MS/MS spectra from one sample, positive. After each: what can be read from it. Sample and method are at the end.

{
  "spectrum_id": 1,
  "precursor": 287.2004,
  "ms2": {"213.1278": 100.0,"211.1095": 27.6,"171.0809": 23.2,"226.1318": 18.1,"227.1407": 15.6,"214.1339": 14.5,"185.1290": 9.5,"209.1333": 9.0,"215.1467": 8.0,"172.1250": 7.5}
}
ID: Ion formula probably C19H27O2+. (p = 0.85). tR 385 s.
Fragment ions: 171.0809 C12H11O+ | 213.1278 C15H17O+

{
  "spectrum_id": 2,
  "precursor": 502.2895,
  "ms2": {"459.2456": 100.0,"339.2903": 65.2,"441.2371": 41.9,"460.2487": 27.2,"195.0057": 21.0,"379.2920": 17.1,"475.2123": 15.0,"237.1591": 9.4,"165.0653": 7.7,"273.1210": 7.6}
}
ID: Probably LPE 18:1, C23H46NO7P, as [M+Na]+. (p = 0.74). tR 399 s.
Fragment ions: 339.2903 C21H39O3+ | 441.2371 C21H39NaO6P+ | 459.2456 C21H41NaO7P+

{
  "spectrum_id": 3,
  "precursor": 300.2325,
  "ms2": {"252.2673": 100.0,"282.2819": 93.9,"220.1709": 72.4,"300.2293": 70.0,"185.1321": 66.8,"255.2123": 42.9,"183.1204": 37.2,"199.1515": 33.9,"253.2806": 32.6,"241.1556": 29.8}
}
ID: Precursor loses CH3NO to 255.2123. No confident formula. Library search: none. tR 393 s.

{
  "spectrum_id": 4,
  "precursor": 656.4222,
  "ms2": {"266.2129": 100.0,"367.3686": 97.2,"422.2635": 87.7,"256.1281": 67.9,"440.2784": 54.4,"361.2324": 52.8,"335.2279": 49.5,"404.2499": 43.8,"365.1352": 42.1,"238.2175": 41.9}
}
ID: Likely formula C32H57N5O9 ([M+H]+, ion C32H58N5O9+). (p = 0.95). tR 406 s.
Possible structures for C32H57N5O9 [M+H]+ (probability): Stephensiolide G, CCCCCCCCCCCC(=O)NC1C(=O)NC(CO)C(=O)NC(CO)C(=O)NC(C(C)C)C(=O)NC(C(C)C)C(=O)OC1C, p=18% | other, p=82%
Fragment ions: 256.1281 C11H18N3O4+ | 335.2279 C14H31N4O5+ | 361.2324 C17H33N2O6+ | 367.3686 C23H47N2O+ | 404.2499 C17H34N5O6+ | 422.2635 C22H36N3O5+ | 440.2784 C24H40O7+•

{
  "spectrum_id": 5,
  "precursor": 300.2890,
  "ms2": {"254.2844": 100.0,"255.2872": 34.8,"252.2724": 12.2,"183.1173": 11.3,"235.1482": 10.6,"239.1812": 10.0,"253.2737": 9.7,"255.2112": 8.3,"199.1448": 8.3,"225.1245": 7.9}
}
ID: Likely formula C18H37NO2 ([M+H]+, ion C18H38NO2+). (p = 0.79). tR 394 s.
Fragment ions: 254.2844 C17H36N+

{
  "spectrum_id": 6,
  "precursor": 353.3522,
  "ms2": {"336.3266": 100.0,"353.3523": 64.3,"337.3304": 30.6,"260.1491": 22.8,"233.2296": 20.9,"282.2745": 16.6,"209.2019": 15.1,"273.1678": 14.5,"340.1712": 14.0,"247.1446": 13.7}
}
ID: A weak lead: FA 18:1 amide of putrescine, C22H44N2O, [M+H]+. tR 386 s.

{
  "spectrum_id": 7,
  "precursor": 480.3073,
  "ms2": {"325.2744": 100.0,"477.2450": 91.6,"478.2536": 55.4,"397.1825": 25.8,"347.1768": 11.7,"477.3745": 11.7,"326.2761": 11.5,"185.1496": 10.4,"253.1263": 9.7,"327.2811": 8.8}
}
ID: Ion formula probably C23H47NO7P+. Some main peaks are unassigned, so the spectrum may be mixed. tR 389 s.

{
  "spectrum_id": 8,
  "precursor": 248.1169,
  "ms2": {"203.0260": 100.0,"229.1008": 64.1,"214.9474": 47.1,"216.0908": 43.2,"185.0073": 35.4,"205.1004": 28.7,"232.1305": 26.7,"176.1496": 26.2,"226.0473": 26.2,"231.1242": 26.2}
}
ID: Ion formula probably C10H19ClN3O2+. A better scan would help confirm this. Some main peaks are unassigned, so the spectrum may be mixed. tR 411 s.

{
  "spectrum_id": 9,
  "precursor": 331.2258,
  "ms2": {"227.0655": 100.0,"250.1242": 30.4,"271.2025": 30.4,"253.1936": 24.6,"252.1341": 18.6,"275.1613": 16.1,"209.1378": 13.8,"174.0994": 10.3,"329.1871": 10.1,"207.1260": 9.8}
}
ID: Ion formula probably C21H31O3+. A better scan would help confirm this. Some main peaks are unassigned, so the spectrum may be mixed. tR 425 s.

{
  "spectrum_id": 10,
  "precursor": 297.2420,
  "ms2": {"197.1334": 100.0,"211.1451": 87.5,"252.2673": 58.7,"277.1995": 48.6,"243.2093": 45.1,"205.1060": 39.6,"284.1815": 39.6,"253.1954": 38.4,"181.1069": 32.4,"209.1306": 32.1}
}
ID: Ion formula probably C18H33O3+. Some main peaks are unassigned, so the spectrum may be mixed. tR 421 s.

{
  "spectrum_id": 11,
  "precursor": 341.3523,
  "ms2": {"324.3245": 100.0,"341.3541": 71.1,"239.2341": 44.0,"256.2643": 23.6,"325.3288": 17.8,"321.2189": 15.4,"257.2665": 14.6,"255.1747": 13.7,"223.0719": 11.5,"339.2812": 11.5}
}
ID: Likely formula C21H44N2O ([M+H]+, ion C21H45N2O+). tR 394 s.

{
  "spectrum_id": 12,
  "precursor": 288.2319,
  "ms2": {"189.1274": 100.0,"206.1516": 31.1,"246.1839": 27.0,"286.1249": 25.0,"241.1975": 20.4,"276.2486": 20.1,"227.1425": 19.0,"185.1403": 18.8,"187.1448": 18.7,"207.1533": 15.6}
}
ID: Ion formula C19H30NO+; adduct and structure open. Some main peaks are unassigned, so the spectrum may be mixed. tR 400 s.

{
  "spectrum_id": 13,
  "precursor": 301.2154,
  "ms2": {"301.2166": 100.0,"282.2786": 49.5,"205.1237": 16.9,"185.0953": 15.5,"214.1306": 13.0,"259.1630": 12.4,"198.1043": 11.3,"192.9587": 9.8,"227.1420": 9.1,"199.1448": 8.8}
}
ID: Ion formula probably C20H29O2+. tR 399 s.

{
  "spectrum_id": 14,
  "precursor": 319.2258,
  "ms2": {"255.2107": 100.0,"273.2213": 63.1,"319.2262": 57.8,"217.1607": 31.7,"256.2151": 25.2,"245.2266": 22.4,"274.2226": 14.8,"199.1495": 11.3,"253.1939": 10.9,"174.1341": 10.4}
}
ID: Likely formula C20H30O3 ([M+H]+, ion C20H31O3+). A better scan would help confirm this. (p = 0.72). tR 396 s.
Possible structures for C20H30O3 [M+H]+ (probability): (Ent-7alpha)-7-Hydroxy-8(14),15-pimaradien-19-oic acid, C=CC1(C)C=C2C(O)CC3C(C)(C(=O)O)CCCC3(C)C2CC1, p=9% | 7alpha-Hydroxykaur-16-en-19-oic acid, C=C1CC23CC1CCC2C1(C)CCCC(C)(C(=O)O)C1CC3O, p=3% | other, p=88%
Fragment ions: 245.2266 C18H29+ | 253.1939 C19H25+ | 255.2107 C19H27+ | 273.2213 C19H29O+ | 319.2262 C20H31O3+ precursor

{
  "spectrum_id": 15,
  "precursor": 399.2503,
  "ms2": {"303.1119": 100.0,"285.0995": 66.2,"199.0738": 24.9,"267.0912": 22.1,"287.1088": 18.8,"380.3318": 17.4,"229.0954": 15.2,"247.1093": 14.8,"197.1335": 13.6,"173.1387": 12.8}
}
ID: Ion formula probably C18H40O7P+. Some main peaks are unassigned, so the spectrum may be mixed. tR 411 s.

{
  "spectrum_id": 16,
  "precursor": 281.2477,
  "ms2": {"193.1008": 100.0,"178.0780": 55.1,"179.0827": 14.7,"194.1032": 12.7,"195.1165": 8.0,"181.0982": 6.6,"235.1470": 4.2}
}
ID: Ion formula probably C18H33O2+. A better scan would help confirm this. Some main peaks are unassigned, so the spectrum may be mixed. tR 406 s.

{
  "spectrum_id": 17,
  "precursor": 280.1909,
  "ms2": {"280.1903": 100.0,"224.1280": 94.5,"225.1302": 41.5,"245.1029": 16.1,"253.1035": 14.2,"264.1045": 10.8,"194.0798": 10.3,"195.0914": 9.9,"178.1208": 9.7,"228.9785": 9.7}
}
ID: Ion formula probably C16H26NO3+. tR 390 s.

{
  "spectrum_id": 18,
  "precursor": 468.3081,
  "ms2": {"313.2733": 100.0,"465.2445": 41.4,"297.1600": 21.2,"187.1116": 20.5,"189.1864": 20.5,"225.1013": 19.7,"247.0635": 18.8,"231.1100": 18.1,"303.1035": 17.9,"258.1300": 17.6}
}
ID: Ion formula probably C22H47NO7P+. A better scan would help confirm this. tR 394 s.

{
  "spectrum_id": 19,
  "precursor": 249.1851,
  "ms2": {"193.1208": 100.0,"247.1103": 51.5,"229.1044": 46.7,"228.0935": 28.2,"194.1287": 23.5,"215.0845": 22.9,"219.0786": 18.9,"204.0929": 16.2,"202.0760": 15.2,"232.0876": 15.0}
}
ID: Ion formula C16H25O2+; adduct and structure open. A better scan would help confirm this. Some main peaks are unassigned, so the spectrum may be mixed. tR 396 s.

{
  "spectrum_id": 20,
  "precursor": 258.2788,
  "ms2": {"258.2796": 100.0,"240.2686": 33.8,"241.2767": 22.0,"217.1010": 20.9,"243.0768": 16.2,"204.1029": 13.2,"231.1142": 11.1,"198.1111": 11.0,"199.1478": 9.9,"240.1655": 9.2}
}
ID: Ion formula C16H36NO+; adduct and structure open. tR 382 s.

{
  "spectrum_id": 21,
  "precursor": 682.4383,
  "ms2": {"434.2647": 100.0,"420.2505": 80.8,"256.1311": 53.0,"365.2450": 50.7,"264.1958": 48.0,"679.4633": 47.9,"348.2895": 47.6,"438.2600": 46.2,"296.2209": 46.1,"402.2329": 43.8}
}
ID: Ion formula probably C34H60N5O9+. A better scan would help confirm this. (p = 0.72). tR 418 s.
Possible structures for C34H59N5O9 [M+H]+ (probability): Stephensiolide H, CCCCCCCC=CCCCC(=O)NC1C(=O)NC(CO)C(=O)NC(CO)C(=O)NC(C(C)C)C(=O)NC(C(C)CC)C(=O)OC1C, p=24% | other, p=76%
Fragment ions: 264.1958 C16H26NO2+ | 296.2209 C17H30NO3+ | 348.2895 C22H38NO2+ | 365.2450 C23H31N3O+• | 402.2329 C17H32N5O6+ | 434.2647 C23H36N3O5+ | 438.2600 C22H36N3O6+

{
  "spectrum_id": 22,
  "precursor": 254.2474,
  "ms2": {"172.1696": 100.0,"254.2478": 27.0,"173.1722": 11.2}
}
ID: Ion formula C16H32NO+; adduct and structure open. A better scan would help confirm this. (p = 0.96). tR 424 s.
Possible structures for C16H31NO [M+H]+ (probability): N-cyclohexyldecanamide, CCCCCCCCCC(=O)NC1CCCCC1, p=18% | other, p=82%
Fragment ions: 172.1696 C10H22NO+ | 254.2478 C16H32NO+ precursor

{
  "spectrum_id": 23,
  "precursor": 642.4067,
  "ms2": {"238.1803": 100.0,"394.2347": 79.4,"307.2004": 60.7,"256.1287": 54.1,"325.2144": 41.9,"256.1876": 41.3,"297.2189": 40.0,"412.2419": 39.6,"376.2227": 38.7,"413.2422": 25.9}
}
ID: Tentatively Stephensiolide D, CCCCCCCCCC(=O)NC1C(=O)NC(CO)C(=O)NC(CO)C(=O)NC(C(C)C)C(=O)NC(C(C)CC)C(=O)OC1C or a related isomer (C31H55N5O9, [M+H]+). (p = 0.51). tR 383 s.
Possible structures for C31H55N5O9 [M+H]+ (probability): Stephensiolide D, CCCCCCCCCC(=O)NC1C(=O)NC(CO)C(=O)NC(CO)C(=O)NC(C(C)C)C(=O)NC(C(C)CC)C(=O)OC1C, p=35% | other, p=65%
Fragment ions: 238.1803 C14H24NO2+ | 256.1287 C11H18N3O4+ | 297.2189 C19H27N3+• | 307.2004 C17H27N2O3+ | 376.2227 C20H30N3O4+ | 413.2422 C21H35NO7+•

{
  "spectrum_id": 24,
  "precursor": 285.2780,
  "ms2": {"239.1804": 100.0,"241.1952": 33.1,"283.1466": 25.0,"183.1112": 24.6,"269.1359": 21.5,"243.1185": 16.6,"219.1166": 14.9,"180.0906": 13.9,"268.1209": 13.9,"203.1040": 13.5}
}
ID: Ion formula probably C18H37O2+. Some main peaks are unassigned, so the spectrum may be mixed. tR 423 s.

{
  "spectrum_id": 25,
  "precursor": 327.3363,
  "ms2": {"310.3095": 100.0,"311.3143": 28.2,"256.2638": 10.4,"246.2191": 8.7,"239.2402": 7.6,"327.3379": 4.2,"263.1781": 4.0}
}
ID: Likely formula C20H42N2O ([M+H]+, ion C20H43N2O+). A better scan would help confirm this. (p = 0.80). tR 387 s.
Possible structures for C20H42N2O [M+H]+ (probability): N-(2-aminoethyl)octadecanamide, CCCCCCCCCCCCCCCCCC(=O)NCCN, p=12% | palmitoylputrescine, CCCCCCCCCCCCCCCC(=O)NCCCCN, p=10% | other, p=78%
Fragment ions: 256.2638 C16H34NO+ | 310.3095 C20H40NO+ | 327.3379 C20H43N2O+ precursor

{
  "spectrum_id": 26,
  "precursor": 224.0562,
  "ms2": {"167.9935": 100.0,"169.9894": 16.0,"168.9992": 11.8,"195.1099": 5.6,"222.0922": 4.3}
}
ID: Likely formula C11H13NS2 ([M+H]+, ion C11H14NS2+). Class: Benzothiazoles. A better scan would help confirm this. (p = 0.89). tR 424 s.
Possible structures for C11H13NS2 [M+H]+ (probability): 2-tert-butylsulfanyl-1,3-benzothiazole, CC(C)(C)Sc1nc2ccccc2s1, p=17% | Butylcaptax, CCCCSc1nc2ccccc2s1, p=5% | 2-butan-2-ylsulfanyl-1,3-benzothiazole, CCC(C)Sc1nc2ccccc2s1, p=3% | other, p=75%
Fragment ions: 167.9935 C7H6NS2+

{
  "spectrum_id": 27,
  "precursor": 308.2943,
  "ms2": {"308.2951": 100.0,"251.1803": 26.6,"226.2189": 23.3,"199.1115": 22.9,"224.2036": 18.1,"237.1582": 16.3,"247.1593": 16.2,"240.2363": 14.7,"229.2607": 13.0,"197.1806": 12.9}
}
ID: Ion formula probably C20H38NO+. A better scan would help confirm this. Some main peaks are unassigned, so the spectrum may be mixed. tR 416 s.

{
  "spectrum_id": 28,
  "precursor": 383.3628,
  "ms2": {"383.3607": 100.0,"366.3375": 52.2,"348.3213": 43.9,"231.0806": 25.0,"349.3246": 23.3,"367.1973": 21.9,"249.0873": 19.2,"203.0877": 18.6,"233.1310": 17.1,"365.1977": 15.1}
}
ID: Ion formula probably C23H47N2O2+. Some main peaks are unassigned, so the spectrum may be mixed. tR 384 s.

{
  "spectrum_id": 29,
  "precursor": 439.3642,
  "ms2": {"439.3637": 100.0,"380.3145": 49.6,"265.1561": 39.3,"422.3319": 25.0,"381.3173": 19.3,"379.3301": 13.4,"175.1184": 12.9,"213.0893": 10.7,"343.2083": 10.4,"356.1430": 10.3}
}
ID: A weak lead: FA 18:1 amide of arginine, C24H46N4O3, [M+H]+. tR 393 s.

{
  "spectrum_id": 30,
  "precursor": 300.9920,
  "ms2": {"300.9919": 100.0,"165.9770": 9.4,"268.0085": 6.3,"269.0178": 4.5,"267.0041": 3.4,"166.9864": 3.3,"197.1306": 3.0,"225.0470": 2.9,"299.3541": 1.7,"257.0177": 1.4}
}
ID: Ion formula C14H9N2S3+; adduct and structure open. A better scan would help confirm this. tR 414 s.

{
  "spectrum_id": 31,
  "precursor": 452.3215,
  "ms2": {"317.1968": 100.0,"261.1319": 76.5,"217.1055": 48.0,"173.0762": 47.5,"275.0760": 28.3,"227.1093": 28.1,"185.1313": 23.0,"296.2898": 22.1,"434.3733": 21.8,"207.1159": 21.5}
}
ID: Ion formula probably C22H46NO8+. Some main peaks are unassigned, so the spectrum may be mixed. tR 402 s.

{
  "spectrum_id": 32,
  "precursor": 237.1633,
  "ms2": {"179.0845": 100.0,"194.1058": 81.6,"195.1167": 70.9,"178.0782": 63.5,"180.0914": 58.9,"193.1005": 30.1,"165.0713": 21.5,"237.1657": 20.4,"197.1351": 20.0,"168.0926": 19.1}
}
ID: Ion formula probably C18H21+. tR 407 s.

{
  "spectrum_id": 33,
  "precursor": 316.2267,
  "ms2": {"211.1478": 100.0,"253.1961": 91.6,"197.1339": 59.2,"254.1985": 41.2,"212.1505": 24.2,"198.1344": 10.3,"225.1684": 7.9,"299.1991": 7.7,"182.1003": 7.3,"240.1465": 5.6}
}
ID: Ion formula C20H30NO2+; adduct and structure open. A better scan would help confirm this. (p = 0.90). tR 415 s.
Fragment ions: 211.1478 C16H19+ | 253.1961 C19H25+ | 299.1991 C20H27O2+

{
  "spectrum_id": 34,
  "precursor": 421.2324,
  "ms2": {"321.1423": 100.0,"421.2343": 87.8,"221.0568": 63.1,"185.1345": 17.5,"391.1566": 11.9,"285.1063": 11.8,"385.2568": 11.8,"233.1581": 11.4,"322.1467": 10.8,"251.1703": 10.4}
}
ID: [M+Na]+ of C18H39O7P; best candidate, uncertain: Tri(butoxyethyl)phosphate, CCCCOCCOP(=O)(OCCOCCCC)OCCOCCCC. tR 412 s.

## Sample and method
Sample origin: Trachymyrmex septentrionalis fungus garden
Acquired on: maXis
Study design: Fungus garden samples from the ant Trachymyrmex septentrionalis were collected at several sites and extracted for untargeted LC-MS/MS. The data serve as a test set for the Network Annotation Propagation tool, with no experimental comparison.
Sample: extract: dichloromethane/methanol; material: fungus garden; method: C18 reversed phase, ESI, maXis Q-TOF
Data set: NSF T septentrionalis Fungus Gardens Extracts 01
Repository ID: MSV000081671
